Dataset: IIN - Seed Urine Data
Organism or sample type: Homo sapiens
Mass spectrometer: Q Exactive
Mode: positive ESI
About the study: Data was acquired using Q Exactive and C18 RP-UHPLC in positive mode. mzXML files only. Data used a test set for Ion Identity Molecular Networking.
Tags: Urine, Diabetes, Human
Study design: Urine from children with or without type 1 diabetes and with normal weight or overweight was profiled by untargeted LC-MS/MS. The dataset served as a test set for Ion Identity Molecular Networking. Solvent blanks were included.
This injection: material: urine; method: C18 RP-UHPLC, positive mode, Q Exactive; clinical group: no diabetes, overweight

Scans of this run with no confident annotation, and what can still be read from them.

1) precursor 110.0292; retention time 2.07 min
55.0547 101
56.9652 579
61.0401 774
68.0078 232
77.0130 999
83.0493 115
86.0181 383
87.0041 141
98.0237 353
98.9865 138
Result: Not annotated.

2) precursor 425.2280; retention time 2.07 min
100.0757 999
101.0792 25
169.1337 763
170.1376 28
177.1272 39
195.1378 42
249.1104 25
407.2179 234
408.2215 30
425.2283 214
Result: Losses from the precursor: H2O to 407.2179. Ranked ion formulas (unconfirmed): C21H33N2O7+ 0.85. If right, neutral C21H32N2O7, [M+H]+. If C21H33N2O7+: fragment formulas: 407.2179 C21H31N2O6+, 195.1378 C12H19O2+, 169.1337 C9H17N2O+, 100.0757 C5H10NO+.

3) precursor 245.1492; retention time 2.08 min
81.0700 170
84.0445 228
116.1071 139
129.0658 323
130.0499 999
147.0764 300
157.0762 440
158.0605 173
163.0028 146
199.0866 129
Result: Tentatively isocaproylglutamine, CC(C)CCC(=O)NC(CCC(N)=O)C(=O)O (C11H20N2O4, [M+H]+). Estimated probability 0.62.
Ranked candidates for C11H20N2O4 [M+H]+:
isocaproylglutamine, CC(C)CCC(=O)NC(CCC(N)=O)C(=O)O: 62%
hexanoylglutamine, CCCCCC(=O)NC(CCC(N)=O)C(=O)O: 17%
none of these: 21%
Peak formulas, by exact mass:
157.0762 C10H9N2+ loss of CH12O4
147.0764 C5H11N2O3+ loss of C6H10O
130.0499 C5H8NO3+
129.0658 C5H9N2O2+
116.1071 C6H14NO+
84.0445 C4H6NO+
81.0700 C6H9+

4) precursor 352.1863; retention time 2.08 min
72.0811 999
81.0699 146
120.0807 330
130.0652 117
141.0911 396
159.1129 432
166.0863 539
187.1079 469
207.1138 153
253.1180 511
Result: Likely Val-Ser-Phe, CC(C)C(N)C(=O)NC(CO)C(=O)NC(Cc1ccccc1)C(=O)O or a close isomer (C17H25N3O5, [M+H]+). Class: Polypeptides. Estimated probability 0.72.
Ranked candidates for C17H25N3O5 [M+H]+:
Val-Ser-Phe, CC(C)C(N)C(=O)NC(CO)C(=O)NC(Cc1ccccc1)C(=O)O: 72%
none of these: 28%
Peak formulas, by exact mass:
253.1180 C12H17N2O4+ loss of C5H9NO
207.1138 C11H15N2O2+
187.1079 C8H15N2O3+
166.0863 C9H12NO2+
159.1129 C7H15N2O2+
141.0911 C8H13O2+
130.0652 C9H8N+
120.0807 C8H10N+
81.0699 C6H9+
72.0811 C4H10N+

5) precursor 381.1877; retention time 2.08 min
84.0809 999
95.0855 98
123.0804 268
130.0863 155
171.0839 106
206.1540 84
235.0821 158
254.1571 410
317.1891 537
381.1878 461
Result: Small ions: 130.0863 C6H12NO2+, 123.0804 C8H11O+, 95.0855 C7H11+, 84.0809 C5H10N+. Often a marker: 84.0809 (lysine or pipecolate immonium); isomers are possible. Ranked ion formulas (unconfirmed): C16H33N2O4S2+ 0.22.

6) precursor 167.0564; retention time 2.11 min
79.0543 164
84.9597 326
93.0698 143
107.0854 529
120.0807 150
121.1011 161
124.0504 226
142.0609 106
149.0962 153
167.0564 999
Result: Likely formula C6H6N4O2 ([M+H]+, ion C6H7N4O2+).

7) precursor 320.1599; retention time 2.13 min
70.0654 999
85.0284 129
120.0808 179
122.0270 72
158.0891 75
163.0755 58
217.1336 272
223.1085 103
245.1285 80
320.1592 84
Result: Likely Pro-Phe-Gly, O=C(O)CNC(=O)C(Cc1ccccc1)NC(=O)C1CCCN1 or a close isomer (C16H21N3O4, [M+H]+). Class: Polypeptides. Estimated probability 0.75.
Ranked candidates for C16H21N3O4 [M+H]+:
Pro-Phe-Gly, O=C(O)CNC(=O)C(Cc1ccccc1)NC(=O)C1CCCN1: 75%
none of these: 25%
Peak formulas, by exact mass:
320.1592 precursor
245.1285 C14H17N2O2+ loss of C2H5NO2
223.1085 C11H15N2O3+ loss of C5H7NO
217.1336 C13H17N2O+
163.0755 C10H11O2+
120.0808 C8H10N+
85.0284 C4H5O2+
70.0654 C4H8N+

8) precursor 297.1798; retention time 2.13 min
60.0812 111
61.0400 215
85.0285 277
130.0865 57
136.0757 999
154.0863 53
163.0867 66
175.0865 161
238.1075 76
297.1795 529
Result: Small ions: 154.0863 C8H12NO2+, 136.0757 C8H10NO+, 130.0865 C6H12NO2+, 85.0285 C4H5O2+, 60.0812 C3H10N+. Often a marker: 136.0757 (tyrosine immonium), 85.0285 (the acylcarnitine marker); isomers are possible. Ranked ion formulas (unconfirmed): C15H25N2O4+ 0.14.

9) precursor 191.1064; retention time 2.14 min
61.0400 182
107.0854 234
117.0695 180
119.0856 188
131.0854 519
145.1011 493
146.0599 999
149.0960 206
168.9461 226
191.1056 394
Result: Ion formula C12H15O2+; adduct and structure open. Estimated probability 0.99.
Peak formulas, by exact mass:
191.1056 precursor
149.0960 C10H13O+ loss of C2H2O
145.1011 C11H13+ loss of CH2O2
131.0854 C10H11+ loss of C2H4O2
119.0856 C9H11+ loss of C3H4O2
117.0695 C9H9+ loss of C3H6O2
107.0854 C8H11+ loss of C4H4O2

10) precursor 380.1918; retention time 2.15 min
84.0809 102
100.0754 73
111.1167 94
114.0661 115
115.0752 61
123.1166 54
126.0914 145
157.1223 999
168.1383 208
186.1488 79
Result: Ion formula C16H30NO9+; adduct and structure open. This scan alone may not settle the call. Estimated probability 0.93.
Peak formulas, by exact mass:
186.1488 C10H20NO2+
168.1383 C10H18NO+
157.1223 C9H17O2+
123.1166 C9H15+
115.0752 C6H11O2+
111.1167 C8H15+

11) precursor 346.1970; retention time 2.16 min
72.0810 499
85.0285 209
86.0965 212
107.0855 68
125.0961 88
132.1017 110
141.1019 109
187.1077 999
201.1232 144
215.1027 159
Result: [M+H]+ of C15H27N3O6; a weak lead is Asp-Val-Leu, CC(C)CC(NC(=O)C(NC(=O)C(N)CC(=O)O)C(C)C)C(=O)O or something close to it. Estimated probability 0.50.
Peak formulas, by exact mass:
215.1027 C9H15N2O4+
201.1232 C9H17N2O3+
187.1077 C8H15N2O3+
141.1019 C7H13N2O+
132.1017 C6H14NO2+
125.0961 C8H13O+
107.0855 C8H11+
86.0965 C5H12N+
85.0285 C4H5O2+
72.0810 C4H10N+

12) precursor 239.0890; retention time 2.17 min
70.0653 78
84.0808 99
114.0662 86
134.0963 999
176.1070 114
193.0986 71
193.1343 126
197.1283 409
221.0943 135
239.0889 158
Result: Ion formula probably C10H16NaO5+. This spectrum alone may not be enough to confirm it. Some main peaks are unassigned, so the spectrum may be mixed.

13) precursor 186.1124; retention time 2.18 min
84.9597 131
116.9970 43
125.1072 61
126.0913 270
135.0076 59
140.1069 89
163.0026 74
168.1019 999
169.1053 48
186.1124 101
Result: Likely formula C9H15NO3 ([M+H]+, ion C9H16NO3+). Estimated probability 0.78.
Peak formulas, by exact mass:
186.1124 precursor
168.1019 C9H14NO2+ loss of H2O
140.1069 C8H14NO+ loss of CH2O2
126.0913 C7H12NO+ loss of C2H4O2

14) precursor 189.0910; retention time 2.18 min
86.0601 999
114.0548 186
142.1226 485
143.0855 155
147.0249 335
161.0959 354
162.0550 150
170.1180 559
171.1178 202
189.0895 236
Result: Ion formula probably C12H13O2+. Some main peaks are unassigned, so the spectrum may be mixed.

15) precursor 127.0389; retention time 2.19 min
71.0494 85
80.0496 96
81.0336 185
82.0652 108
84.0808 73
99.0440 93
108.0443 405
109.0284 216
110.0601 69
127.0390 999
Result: Losses from the precursor: H2O to 109.0284, CO to 99.0440, CH2O2 to 81.0336. Small ions: 109.0284 C6H5O2+, 99.0440 C5H7O2+, 81.0336 C5H5O+, 71.0494 C4H7O+.

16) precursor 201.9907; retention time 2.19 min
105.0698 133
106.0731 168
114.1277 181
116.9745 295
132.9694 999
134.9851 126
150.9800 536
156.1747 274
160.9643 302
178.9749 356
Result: Reads as inorganic or metal-containing ion. Estimated probability 0.80.

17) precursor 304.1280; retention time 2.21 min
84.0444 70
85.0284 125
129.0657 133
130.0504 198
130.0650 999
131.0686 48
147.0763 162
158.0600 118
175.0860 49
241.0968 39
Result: [M+H]+ of C15H17N3O4, probably indol-3-ylacetylglutamine, NC(=O)CCC(NC(=O)Cc1c[nH]c2ccccc12)C(=O)O. Class: Carboxylic acids and derivatives. Estimated probability 0.72.
Ranked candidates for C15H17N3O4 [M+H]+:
indol-3-ylacetylglutamine, NC(=O)CCC(NC(=O)Cc1c[nH]c2ccccc12)C(=O)O: 72%
none of these: 28%
Peak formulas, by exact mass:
175.0860 C10H11N2O+
158.0600 C10H8NO+
147.0763 C5H11N2O3+
130.0650 C9H8N+ indolylmethyl (quinolinium)
130.0504 C5H8NO3+
129.0657 C5H9N2O2+
85.0284 C4H5O2+
84.0444 C4H6NO+

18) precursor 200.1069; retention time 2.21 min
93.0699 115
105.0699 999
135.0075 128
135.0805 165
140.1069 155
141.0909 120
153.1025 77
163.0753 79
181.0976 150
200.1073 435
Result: Ion formula probably C13H14NO+. Estimated probability 0.84.
Peak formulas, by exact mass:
200.1073 precursor
135.0805 C9H11O+ loss of C4H3N
105.0699 C8H9+ loss of C5H5NO
93.0699 C7H9+

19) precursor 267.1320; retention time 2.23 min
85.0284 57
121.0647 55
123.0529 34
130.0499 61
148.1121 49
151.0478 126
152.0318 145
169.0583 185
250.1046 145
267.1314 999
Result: Likely hexanoylglutamine, CCCCCC(=O)NC(CCC(N)=O)C(=O)O or a close isomer (C11H20N2O4, [M+Na]+). Estimated probability 0.86.
Ranked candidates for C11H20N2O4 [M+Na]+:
hexanoylglutamine, CCCCCC(=O)NC(CCC(N)=O)C(=O)O: 35%
isocaproylglutamine, CC(C)CCC(=O)NC(CCC(N)=O)C(=O)O: 7%
none of these: 58%
Peak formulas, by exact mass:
267.1314 precursor
250.1046 C11H17NNaO4+ loss of NH3
169.0583 C5H10N2NaO3+ loss of C6H10O
152.0318 C5H7NNaO3+
151.0478 C5H8N2NaO2+
148.1121 C10H14N+
130.0499 C5H8NO3+
123.0529 C4H8N2NaO+
121.0647 C8H9O+
85.0284 C4H5O2+

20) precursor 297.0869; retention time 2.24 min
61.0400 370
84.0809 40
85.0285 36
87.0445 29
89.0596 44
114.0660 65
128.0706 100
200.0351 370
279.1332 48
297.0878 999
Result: Likely formula C11H18N2O4S ([M+Na]+, ion C11H18N2NaO4S+). Class: Carboxylic acids and derivatives. Another ion of the same compound would help confirm this. Estimated probability 0.89.
Peak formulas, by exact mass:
297.0878 precursor
200.0351 C6H11NNaO3S+ loss of C5H7NO
128.0706 C6H10NO2+
89.0596 C4H9O2+
87.0445 C4H7O2+
85.0285 C4H5O2+
84.0809 C5H10N+

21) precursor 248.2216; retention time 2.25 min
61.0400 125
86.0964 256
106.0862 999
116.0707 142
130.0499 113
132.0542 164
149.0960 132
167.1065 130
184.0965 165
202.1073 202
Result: Ion formula probably C13H30NO3+. Estimated probability 0.57.
Peak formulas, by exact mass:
116.0707 C5H10NO2+
106.0862 C4H12NO2+
86.0964 C5H12N+

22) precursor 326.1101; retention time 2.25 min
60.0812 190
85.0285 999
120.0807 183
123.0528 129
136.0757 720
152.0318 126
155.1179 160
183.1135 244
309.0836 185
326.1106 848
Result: Ion formula probably C15H17N3NaO4+. Estimated probability 0.56.
Ranked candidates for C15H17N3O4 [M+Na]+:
indol-3-ylacetylglutamine, NC(=O)CCC(NC(=O)Cc1c[nH]c2ccccc12)C(=O)O: 35%
none of these: 65%
Peak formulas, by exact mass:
326.1106 precursor
309.0836 C15H14N2NaO4+ loss of NH3
152.0318 C5H7NNaO3+
136.0757 C8H10NO+
123.0528 C4H8N2NaO+
120.0807 C8H10N+
85.0285 C4H5O2+
60.0812 C3H10N+

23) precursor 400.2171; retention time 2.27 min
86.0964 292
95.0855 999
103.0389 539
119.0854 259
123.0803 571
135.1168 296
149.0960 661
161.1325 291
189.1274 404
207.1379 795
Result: Ion formula probably C16H34NO10+. This scan alone may not settle the call. Estimated probability 0.70.
Peak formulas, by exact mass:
207.1379 C13H19O2+
189.1274 C13H17O+
161.1325 C12H17+
149.0960 C10H13O+
135.1168 C10H15+
123.0803 C8H11O+
119.0854 C9H11+
103.0389 C4H7O3+
95.0855 C7H11+

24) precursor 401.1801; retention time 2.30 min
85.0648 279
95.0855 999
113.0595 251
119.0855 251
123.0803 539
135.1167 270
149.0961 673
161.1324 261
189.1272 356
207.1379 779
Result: Small ions: 161.1324 C12H17+, 149.0961 C10H13O+, 135.1167 C10H15+, 119.0855 C9H11+, 95.0855 C7H11+, 85.0648 C5H9O+.

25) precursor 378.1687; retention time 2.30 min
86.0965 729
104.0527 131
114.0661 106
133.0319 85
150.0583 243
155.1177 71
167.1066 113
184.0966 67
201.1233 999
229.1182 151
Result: [M+H]+ of C15H27N3O6S; a weak lead is Asp-Leu-Met, CSCCC(NC(=O)C(CC(C)C)NC(=O)C(N)CC(=O)O)C(=O)O or something close to it. Class: Polypeptides. Estimated probability 0.52.
Ranked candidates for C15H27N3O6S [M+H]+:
Asp-Leu-Met, CSCCC(NC(=O)C(CC(C)C)NC(=O)C(N)CC(=O)O)C(=O)O: 18%
Asp-Ile-Met, CCC(C)C(NC(=O)C(N)CC(=O)O)C(=O)NC(CCSC)C(=O)O: 5%
none of these: 77%
Peak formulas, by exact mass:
229.1182 C10H17N2O4+
201.1233 C9H17N2O3+
184.0966 C9H14NO3+
167.1066 C10H15O2+
155.1177 C8H15N2O+
150.0583 C5H12NO2S+
133.0319 C5H9O2S+
114.0661 C4H8N3O+
104.0527 C4H10NS+
86.0965 C5H12N+

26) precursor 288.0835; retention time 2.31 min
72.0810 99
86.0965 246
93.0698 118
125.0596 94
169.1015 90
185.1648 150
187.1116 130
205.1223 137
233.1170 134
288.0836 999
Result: [M+Na]+ of C13H15NO5, probably N-Phenylacetylglutamic acid, O=C(O)CCC(NC(=O)Cc1ccccc1)C(=O)O. Estimated probability 0.81.
Ranked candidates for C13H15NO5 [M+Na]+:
N-Phenylacetylglutamic acid, O=C(O)CCC(NC(=O)Cc1ccccc1)C(=O)O: 81%
none of these: 19%
Peak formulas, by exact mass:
288.0836 precursor
125.0596 C7H9O2+
93.0698 C7H9+
86.0965 C5H12N+
72.0810 C4H10N+

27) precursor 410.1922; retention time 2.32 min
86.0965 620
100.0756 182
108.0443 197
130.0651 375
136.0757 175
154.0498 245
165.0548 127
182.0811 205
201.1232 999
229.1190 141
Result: Small ions: 154.0498 C7H8NO3+, 136.0757 C8H10NO+, 130.0651 C9H8N+, 108.0443 C6H6NO+, 86.0965 C5H12N+. Often a marker: 136.0757 (tyrosine immonium), 130.0651 (indole methylene), 86.0965 (leucine or isoleucine immonium); isomers are possible. Ranked ion formulas (unconfirmed): C19H28N3O7+ 0.37.

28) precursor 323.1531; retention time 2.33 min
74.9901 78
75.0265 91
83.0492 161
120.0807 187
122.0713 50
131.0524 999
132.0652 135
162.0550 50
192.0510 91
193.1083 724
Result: Small ions: 122.0713 C6H8N3+, 120.0807 C8H10N+, 83.0492 C5H7O+. Often a marker: 120.0807 (phenylalanine immonium); isomers are possible. Ranked ion formulas (unconfirmed): C15H23N4O2S+ 0.24.

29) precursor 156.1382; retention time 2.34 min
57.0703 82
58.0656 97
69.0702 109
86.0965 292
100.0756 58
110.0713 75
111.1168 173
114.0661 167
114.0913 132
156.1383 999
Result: A weak lead: FA 9:1 amide, C9H17NO, [M+H]+. Estimated probability 0.65.
Peak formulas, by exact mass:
156.1383 precursor
114.0913 C6H12NO+ loss of C3H6
111.1168 C8H15+ loss of CH3NO
100.0756 C5H10NO+ loss of C4H8
86.0965 C5H12N+ loss of C4H6O
69.0702 C5H9+ loss of C4H9NO
58.0656 C3H8N+ loss of C6H10O
57.0703 C4H9+ loss of C5H9NO

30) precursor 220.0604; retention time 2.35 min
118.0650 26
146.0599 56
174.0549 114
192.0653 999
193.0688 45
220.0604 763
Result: Tentatively 4-hydroxy-8-methoxyquinoline-2-carboxylic acid, COc1cccc2c(O)cc(C(=O)O)nc12 (C11H9NO4, [M+H]+). Class: Quinolines and derivatives. Estimated probability 0.56.
Ranked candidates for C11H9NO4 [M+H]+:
4-hydroxy-8-methoxyquinoline-2-carboxylic acid, COc1cccc2c(O)cc(C(=O)O)nc12: 56%
none of these: 44%
Peak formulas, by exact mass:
220.0604 precursor
192.0653 C10H10NO3+ loss of CO
174.0549 C10H8NO2+ loss of CH2O2
146.0599 C9H8NO+ loss of C2H2O3
